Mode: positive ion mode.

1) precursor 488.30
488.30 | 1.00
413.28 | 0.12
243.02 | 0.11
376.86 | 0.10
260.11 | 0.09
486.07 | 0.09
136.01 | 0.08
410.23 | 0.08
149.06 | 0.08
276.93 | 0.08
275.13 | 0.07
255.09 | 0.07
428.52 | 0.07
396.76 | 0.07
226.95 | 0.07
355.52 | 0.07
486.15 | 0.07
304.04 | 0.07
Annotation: Ion formula probably C26H43NNaO6+. A better scan would help confirm this. Elutes at 3.0 min.

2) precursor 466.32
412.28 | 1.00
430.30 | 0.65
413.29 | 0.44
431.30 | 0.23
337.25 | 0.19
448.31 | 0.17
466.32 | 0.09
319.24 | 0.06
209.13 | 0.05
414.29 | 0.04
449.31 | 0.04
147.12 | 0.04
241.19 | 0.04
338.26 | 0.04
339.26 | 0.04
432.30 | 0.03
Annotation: [M+H]+ of C26H43NO6; probably glycocholic acid, CC(CCC(=O)NCC(=O)O)C1CCC2C3C(O)CC4CC(O)CCC4(C)C3CC(O)C12C or a near isomer. Likely class: Steroids and steroid derivatives. A better scan would help confirm this. Elutes at 3.0 min.
Possible structures for C26H43NO6 [M+H]+ (probability): glycocholic acid, CC(CCC(=O)NCC(=O)O)C1CCC2C3C(O)CC4CC(O)CCC4(C)C3CC(O)C12C (36%); CC(CCC(=O)NCC(=O)O)C1CCC2C3(O)CCC4CC(O)CCC4(C)C3CC(O)C12C (6%); glycohyocholic acid, CC(CCC(=O)NCC(=O)O)C1CCC2C3C(O)C(O)C4CC(O)CCC4(C)C3CCC12C (3%); other (55%)

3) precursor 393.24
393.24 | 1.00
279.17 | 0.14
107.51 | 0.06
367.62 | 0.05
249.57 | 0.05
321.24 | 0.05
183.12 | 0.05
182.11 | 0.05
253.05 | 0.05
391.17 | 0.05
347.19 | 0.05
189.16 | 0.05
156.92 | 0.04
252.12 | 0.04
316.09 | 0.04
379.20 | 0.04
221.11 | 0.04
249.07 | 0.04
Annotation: Ion formula probably C24H34NaO3+. This ion alone may not settle the call. Elutes at 3.2 min.

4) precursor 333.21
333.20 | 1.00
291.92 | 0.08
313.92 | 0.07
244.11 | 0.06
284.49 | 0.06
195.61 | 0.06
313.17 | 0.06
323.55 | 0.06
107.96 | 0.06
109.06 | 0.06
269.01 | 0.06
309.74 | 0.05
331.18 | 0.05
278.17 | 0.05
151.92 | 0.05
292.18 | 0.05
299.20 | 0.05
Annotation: Ion formula probably C20H29O4+. A better scan would help confirm this. Elutes at 3.7 min.

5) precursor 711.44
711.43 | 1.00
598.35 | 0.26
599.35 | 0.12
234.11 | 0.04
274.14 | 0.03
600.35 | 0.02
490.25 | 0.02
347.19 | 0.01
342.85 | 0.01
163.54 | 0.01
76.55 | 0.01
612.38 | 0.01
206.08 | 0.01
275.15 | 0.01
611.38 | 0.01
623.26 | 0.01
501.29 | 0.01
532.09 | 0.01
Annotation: Ion C37H60N4NaO8+, likely [M+Na]+ of C37H60N4O8; structure open. A better scan would help confirm this. Elutes at 5.9 min.
Possible structures for C37H60N4O8 [M+Na]+ (probability): Veraguamide C, C#CCCCC1OC(=O)C(C(C)C)N(C)C(=O)C2CCCN2C(=O)C(C(C)CC)OC(=O)C(C(C)C)N(C)C(=O)C(C(C)C)NC(=O)C1C (31%); other (69%)

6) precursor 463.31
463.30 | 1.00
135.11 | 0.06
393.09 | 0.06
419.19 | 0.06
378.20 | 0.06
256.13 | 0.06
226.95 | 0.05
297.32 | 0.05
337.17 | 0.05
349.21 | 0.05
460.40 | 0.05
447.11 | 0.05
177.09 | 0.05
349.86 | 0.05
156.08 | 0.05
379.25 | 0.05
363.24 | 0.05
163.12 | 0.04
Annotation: The ion is C25H44NaO6+. This ion alone may not settle the call. Elutes at 6.5 min.

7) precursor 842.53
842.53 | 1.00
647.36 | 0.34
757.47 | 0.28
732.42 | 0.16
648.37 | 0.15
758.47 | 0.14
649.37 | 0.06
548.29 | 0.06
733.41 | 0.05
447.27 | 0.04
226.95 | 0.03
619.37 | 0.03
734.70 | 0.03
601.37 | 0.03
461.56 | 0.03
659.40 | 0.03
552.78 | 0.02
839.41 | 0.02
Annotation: [M+Na]+ of C43H73N5O10; a weak lead is CCC=C(C)C1OC(=O)C(C)N(C)C(=O)C(C(C)C)NC(=O)CN(C)C(=O)C(CC(C)C)N(C)C(=O)C(C(C)C)NC(=O)C(C(C)C)OC(=O)C(C)=CCC(O)C1C or something close to it. A better scan would help confirm this. Elutes at 6.6 min.
Possible structures for C43H73N5O10 [M+Na]+ (probability): CCC=C(C)C1OC(=O)C(C)N(C)C(=O)C(C(C)C)NC(=O)CN(C)C(=O)C(CC(C)C)N(C)C(=O)C(C(C)C)NC(=O)C(C(C)C)OC(=O)C(C)=CCC(O)C1C (31%); Aurilide C, CCC=C(C)C1OC(=O)C(C)N(C)C(=O)C(C(C)C)N=C(O)CN(C)C(=O)C(C(C)CC)N(C)C(=O)C(C(C)C)N=C(O)C(C(C)C)OC(=O)C(C)=CCC(O)C1C (17%); other (52%)

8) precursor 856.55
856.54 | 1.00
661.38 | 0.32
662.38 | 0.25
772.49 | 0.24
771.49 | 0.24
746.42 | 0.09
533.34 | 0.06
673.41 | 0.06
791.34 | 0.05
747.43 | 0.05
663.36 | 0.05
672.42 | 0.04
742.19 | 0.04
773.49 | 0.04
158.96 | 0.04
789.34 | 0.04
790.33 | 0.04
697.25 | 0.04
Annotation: Ion formula probably C44H75N5NaO10+. A better scan would help confirm this. Elutes at 7.0 min.

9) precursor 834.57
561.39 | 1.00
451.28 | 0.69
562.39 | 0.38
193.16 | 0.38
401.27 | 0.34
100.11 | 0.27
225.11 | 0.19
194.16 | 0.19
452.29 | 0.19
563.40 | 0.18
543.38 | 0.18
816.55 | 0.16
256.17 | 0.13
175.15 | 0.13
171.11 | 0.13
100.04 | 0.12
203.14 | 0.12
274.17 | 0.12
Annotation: Ion C44H76N5O10+, likely [M+H]+ of C44H75N5O10; structure open. Likely class: Peptidomimetics. A better scan would help confirm this. Elutes at 7.0 min.
Possible structures for C44H75N5O10 [M+H]+ (probability): Aurilide A, CCC=C(C)C1OC(=O)C(C)N(C)C(=O)C(C(C)C)NC(=O)CN(C)C(=O)C(CC(C)C)N(C)C(=O)C(C(C)C)NC(=O)C(C(C)CC)OC(=O)C(C)=CCC(O)C1C (6%); Aurilide B, CCC=C(C)C1OC(=O)C(C)N(C)C(=O)C(C(C)C)NC(=O)CN(C)C(=O)C(C(C)CC)N(C)C(=O)C(C(C)C)NC(=O)C(C(C)CC)OC(=O)C(C)=CCC(O)C1C (5%); other (89%)

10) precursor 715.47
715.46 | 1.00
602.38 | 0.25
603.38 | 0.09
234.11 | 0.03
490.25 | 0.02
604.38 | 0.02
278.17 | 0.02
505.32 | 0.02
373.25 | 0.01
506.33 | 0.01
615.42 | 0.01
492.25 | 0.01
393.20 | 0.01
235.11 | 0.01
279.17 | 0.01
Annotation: Ion C37H64N4NaO8+, likely [M+Na]+ of C37H64N4O8; structure open. A better scan would help confirm this. Elutes at 7.3 min.
Possible structures for C37H64N4O8 [M+Na]+ (probability): CCCCCCC1OC(=O)C(C(C)C)N(C)C(=O)C2CCCN2C(=O)C(C(C)C)OC(=O)C(C(C)C)N(C)C(=O)C(C(C)C)NC(=O)C1C (in silico) (4%); Veraguamide I, (rel)-, CCCCCC1OC(=O)C(C(C)C)N(C)C(=O)C2CCCN2C(=O)C(C(C)CC)OC(=O)C(C(C)C)N(C)C(=O)C(C(C)C)N=C(O)C1C (4%); CCCCCC1OC(=O)C(C(C)C)N(C)C(=O)C2CCCN2C(=O)C(C(C)C)OC(=O)C(C(C)CC)N(C)C(=O)C(C(C)C)NC(=O)C1C (in silico) (3%); other (89%)

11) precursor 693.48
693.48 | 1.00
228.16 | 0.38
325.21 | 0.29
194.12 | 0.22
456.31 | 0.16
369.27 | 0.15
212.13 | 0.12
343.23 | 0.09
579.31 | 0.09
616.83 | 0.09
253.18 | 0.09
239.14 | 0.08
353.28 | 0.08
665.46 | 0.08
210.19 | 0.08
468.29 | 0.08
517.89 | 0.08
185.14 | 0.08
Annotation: Ion formula probably C37H65N4O8+. This ion alone may not settle the call. Elutes at 7.3 min.

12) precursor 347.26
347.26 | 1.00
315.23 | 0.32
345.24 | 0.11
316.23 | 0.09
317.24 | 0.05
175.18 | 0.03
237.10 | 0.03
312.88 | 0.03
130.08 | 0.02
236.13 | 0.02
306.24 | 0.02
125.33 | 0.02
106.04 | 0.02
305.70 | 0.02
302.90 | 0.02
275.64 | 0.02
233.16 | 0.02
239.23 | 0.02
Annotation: Ion formula probably C22H35O3+. This ion alone may not settle the call. Elutes at 8.0 min.

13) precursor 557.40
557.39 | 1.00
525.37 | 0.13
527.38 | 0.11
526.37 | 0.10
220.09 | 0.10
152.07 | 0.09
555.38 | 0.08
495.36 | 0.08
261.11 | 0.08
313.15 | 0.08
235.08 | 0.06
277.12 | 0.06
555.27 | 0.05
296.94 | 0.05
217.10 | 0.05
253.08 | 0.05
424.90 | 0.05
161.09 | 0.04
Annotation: Ion C31H54N2NaO5+, likely [M+Na]+ of C31H54N2O5; structure open. A better scan would help confirm this. Elutes at 8.1 min.
Possible structures for C31H54N2O5 [M+Na]+ (probability): CCCCCCCCCC(C)=CC(CC=CCCC(=O)N(C)C(COC)C(=O)N1CCCC1C(C)=O)OC (22%); other (78%)

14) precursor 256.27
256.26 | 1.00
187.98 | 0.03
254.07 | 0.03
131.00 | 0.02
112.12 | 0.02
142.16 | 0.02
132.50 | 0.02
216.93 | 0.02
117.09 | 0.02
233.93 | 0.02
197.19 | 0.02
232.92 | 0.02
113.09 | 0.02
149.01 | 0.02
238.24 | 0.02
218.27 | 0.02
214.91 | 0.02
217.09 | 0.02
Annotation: Ion formula probably C16H34NO+. A better scan would help confirm this. Elutes at 9.2 min.

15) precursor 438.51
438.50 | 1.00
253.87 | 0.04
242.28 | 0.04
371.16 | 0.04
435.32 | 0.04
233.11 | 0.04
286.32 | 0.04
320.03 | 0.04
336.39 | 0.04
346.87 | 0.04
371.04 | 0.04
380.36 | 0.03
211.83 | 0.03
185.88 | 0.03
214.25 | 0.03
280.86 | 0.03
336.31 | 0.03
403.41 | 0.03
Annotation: Ion formula probably C30H64N+. A better scan would help confirm this. Elutes at 10.7 min.

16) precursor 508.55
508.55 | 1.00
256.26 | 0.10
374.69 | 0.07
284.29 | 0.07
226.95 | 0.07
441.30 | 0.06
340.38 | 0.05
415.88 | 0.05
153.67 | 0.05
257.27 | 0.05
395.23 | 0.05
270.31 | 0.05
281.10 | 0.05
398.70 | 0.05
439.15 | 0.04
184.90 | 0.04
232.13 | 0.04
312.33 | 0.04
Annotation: Ion formula probably C34H70NO+. The call may need more than this one scan. Elutes at 11.2 min.

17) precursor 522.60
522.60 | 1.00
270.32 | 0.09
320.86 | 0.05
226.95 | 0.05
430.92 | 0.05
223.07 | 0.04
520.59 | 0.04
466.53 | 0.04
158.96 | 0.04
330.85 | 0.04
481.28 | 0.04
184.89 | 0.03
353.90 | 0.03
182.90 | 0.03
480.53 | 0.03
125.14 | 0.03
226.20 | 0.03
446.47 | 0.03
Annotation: Ion formula probably C36H76N+. A better scan would help confirm this. Elutes at 12.1 min.

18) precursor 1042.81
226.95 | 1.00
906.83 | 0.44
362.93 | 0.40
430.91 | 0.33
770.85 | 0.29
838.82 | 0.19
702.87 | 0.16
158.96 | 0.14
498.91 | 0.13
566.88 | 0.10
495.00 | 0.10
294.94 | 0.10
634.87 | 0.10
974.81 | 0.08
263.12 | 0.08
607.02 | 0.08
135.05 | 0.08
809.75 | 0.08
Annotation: Ion formula probably C64H109NNaO8+. This ion alone may not settle the call. Elutes at 12.1 min.

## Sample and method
Organism or sample type: Cyanobacteria
Mass spectrometer: maXis
Preparation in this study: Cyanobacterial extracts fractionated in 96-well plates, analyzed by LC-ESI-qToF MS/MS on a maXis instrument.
Method: LC-ESI-qToF MS/MS, maXis
Data set: Cyanobacteria
